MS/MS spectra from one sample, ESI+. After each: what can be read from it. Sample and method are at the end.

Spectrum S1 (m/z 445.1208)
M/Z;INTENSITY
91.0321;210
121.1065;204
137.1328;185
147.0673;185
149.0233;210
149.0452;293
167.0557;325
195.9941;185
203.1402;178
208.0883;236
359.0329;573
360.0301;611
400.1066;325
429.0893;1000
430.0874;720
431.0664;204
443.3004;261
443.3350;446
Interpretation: Tentative composition C20H26KN2O5S+. A better scan would help confirm this. Elutes at 8.6 min.

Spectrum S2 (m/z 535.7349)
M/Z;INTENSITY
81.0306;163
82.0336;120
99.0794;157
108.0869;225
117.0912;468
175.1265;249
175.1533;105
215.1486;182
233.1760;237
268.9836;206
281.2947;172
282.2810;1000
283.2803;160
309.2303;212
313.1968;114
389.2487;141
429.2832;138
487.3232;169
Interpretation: Fragments with one fitting formula: 117.0912 C6H13O2+. Elutes at 8.6 min.

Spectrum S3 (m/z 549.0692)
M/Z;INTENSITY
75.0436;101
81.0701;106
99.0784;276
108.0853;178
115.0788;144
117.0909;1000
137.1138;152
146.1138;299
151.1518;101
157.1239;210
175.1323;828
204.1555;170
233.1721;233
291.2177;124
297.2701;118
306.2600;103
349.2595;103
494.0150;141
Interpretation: Fragments with one fitting formula: 81.0701 C6H9+, 75.0436 C3H7O2+. Elutes at 8.8 min.

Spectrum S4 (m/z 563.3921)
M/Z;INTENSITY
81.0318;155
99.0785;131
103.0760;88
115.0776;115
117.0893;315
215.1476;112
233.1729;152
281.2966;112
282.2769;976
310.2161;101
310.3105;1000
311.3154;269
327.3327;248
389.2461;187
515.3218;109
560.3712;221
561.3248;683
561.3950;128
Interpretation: Tentative composition C33H55O7+. A better scan would help confirm this. Some main peaks are unassigned, so the spectrum may be mixed. Elutes at 8.8 min.

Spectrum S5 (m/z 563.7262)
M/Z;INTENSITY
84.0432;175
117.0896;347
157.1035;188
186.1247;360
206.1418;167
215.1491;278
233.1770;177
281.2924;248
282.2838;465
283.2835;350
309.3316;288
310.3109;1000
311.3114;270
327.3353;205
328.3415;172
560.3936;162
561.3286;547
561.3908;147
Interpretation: Unknown. Elutes at 8.9 min.

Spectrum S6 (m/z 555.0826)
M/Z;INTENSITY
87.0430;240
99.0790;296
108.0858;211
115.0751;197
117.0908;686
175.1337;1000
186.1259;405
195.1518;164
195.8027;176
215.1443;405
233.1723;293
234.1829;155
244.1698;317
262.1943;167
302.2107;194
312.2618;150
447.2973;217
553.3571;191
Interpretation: Fragments with one fitting formula: 87.0430 C4H7O2+. Elutes at 8.9 min.

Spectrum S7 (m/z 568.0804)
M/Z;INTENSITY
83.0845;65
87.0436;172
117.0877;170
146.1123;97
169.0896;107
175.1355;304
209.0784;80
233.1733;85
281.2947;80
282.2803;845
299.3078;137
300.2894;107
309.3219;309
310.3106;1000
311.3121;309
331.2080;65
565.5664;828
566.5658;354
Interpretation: Fragments with one fitting formula: 87.0436 C4H7O2+, 83.0845 C6H11+. Elutes at 8.9 min.

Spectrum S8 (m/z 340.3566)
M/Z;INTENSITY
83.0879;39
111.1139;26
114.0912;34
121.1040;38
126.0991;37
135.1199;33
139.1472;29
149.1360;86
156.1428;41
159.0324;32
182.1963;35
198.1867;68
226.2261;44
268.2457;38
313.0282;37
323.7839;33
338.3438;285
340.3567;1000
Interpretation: Tentative composition C22H46NO+. Elutes at 8.9 min.

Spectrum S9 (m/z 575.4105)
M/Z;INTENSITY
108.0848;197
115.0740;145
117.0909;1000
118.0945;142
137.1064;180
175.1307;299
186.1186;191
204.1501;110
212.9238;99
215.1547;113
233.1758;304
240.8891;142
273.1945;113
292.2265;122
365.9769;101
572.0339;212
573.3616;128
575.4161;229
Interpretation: Fragments with one fitting formula: 137.1064 C8H13N2+. Elutes at 9.0 min.

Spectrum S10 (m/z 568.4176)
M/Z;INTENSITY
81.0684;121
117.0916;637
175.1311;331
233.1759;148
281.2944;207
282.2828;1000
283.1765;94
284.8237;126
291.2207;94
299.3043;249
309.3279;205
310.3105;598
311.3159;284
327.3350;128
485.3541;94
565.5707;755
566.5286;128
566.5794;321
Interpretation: Tentative composition C32H58NO7+. A better scan would help confirm this. Some main peaks are unassigned, so the spectrum may be mixed. Elutes at 9.0 min.

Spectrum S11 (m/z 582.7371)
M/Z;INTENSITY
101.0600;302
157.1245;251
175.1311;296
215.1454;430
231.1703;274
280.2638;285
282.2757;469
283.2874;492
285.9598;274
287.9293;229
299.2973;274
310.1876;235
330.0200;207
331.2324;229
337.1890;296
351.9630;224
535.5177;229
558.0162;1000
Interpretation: Fragments with one fitting formula: 101.0600 C5H9O2+. Elutes at 9.0 min.

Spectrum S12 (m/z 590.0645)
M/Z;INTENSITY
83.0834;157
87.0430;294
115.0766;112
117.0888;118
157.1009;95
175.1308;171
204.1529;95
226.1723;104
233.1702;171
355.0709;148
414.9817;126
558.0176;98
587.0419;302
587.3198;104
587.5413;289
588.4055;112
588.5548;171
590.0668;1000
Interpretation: Likely inorganic or metal-containing ion. A better scan would help confirm this. Elutes at 9.0 min.

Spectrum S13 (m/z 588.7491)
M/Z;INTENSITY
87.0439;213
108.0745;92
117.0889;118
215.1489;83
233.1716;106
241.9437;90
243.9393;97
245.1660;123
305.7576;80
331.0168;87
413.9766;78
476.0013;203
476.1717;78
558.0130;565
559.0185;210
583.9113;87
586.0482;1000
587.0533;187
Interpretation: Fragments with one fitting formula: 87.0439 C4H7O2+. Elutes at 9.0 min.

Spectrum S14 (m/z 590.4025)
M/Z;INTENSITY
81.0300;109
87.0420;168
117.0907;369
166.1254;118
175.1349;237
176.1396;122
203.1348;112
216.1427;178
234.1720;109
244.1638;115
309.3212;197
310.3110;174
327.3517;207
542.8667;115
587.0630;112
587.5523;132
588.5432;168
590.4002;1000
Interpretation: Tentative composition C32H57NNaO7+. This ion alone may not settle the call. Elutes at 9.0 min.

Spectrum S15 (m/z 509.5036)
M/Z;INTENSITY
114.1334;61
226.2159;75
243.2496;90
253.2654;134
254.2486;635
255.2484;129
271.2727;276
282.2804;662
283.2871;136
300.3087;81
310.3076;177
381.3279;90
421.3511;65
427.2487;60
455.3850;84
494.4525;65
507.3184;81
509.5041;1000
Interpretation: Tentative composition C32H65N2O2+. Elutes at 9.0 min.

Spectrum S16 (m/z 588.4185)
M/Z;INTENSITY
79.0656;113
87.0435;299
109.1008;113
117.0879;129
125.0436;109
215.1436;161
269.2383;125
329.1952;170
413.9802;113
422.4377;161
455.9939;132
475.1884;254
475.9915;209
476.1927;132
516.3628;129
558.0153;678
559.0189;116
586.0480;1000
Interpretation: Fragments with one fitting formula: 109.1008 C8H13+, 87.0435 C4H7O2+. Elutes at 9.1 min.

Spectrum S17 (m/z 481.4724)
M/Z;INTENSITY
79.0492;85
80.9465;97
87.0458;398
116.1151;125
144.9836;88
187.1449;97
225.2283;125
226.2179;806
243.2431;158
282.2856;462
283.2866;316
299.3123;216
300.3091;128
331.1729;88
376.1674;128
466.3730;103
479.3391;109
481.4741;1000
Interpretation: The ion is C30H61N2O2+. A better scan would help confirm this. Elutes at 9.1 min.

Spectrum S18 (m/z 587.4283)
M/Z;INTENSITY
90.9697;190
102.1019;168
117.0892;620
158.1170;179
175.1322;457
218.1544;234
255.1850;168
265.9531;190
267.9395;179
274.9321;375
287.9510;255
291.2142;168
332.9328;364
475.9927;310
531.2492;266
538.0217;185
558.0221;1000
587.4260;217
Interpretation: Tentative composition C36H59O6+. A better scan would help confirm this. Some main peaks are unassigned, so the spectrum may be mixed. Elutes at 9.1 min.

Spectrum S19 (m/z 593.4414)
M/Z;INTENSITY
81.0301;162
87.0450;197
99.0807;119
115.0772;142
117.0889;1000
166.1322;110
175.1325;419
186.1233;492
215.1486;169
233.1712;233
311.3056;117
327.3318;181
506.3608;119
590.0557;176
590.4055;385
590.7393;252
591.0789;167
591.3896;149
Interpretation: Fragments with one fitting formula: 99.0807 C6H11O+. Elutes at 9.1 min.

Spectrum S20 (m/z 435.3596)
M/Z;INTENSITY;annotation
85.1005;61;C6H13+
98.9839;1000;H4O4P+
99.9908;61;
116.9937;217;
127.1482;37;
138.0596;60;
162.9016;46;
193.2052;40;
206.0070;49;
209.1080;37;
228.9989;53;
230.0110;68;
232.0188;47;
267.0975;88;
417.3297;39;
418.3476;39;
432.3488;54;
433.2877;65;
Interpretation: [M+H]+ of C24H51O4P; a weak lead is Tris(2-ethylhexyl)phosphate, CCCCC(CC)COP(=O)(OCC(CC)CCCC)OCC(CC)CCCC or something close to it. A better scan would help confirm this. Elutes at 9.2 min.
Possible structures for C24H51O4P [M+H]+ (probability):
  Tris(2-ethylhexyl)phosphate, CCCCC(CC)COP(=O)(OCC(CC)CCCC)OCC(CC)CCCC, p=0.31
  didodecyl hydrogen phosphate, CCCCCCCCCCCCOP(=O)(O)OCCCCCCCCCCCC, p=0.07
  trioctyl phosphate, CCCCCCCCOP(=O)(OCCCCCCCC)OCCCCCCCC, p=0.04
  tetracosyl dihydrogen phosphate, CCCCCCCCCCCCCCCCCCCCCCCCOP(=O)(O)O, p=0.04
  something else, p=0.54

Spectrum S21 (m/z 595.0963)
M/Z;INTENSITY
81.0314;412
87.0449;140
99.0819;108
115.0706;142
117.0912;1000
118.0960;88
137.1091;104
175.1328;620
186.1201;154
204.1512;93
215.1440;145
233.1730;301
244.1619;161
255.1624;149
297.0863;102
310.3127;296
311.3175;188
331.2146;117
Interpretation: Fragments with one fitting formula: 117.0912 C6H13O2+. Elutes at 9.3 min.

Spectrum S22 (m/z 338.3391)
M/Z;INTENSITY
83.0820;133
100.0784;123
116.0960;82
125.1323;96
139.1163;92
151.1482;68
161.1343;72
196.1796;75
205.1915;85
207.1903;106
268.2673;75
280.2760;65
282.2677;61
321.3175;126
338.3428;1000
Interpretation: Tentative composition C22H44NO+. A better scan would help confirm this. Elutes at 9.3 min.

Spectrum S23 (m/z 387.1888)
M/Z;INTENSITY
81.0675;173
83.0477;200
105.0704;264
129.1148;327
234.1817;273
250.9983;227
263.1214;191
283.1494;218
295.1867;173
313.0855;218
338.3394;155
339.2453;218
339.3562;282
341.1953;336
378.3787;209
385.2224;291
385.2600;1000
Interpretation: Tentative composition C21H27N2O5+. A better scan would help confirm this. Elutes at 9.5 min.

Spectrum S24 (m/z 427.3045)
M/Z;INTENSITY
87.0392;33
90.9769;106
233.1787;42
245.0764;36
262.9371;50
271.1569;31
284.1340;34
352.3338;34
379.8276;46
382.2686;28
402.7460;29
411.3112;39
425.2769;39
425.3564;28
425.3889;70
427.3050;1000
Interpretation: Tentative composition C22H44NaO6+. A better scan would help confirm this. Elutes at 9.5 min.

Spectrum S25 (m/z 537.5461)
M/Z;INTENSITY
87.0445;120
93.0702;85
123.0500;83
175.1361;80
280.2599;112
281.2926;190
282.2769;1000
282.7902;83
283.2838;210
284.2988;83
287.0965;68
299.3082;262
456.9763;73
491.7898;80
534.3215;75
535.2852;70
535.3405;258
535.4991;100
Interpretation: Fragments with one fitting formula: 93.0702 C7H9+, 87.0445 C4H7O2+. Elutes at 9.6 min.

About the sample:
Mass spectrometer: maXis
Study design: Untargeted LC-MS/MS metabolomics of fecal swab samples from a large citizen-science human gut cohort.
This injection: run type: blank
Dataset: AmericanGut3K dataset
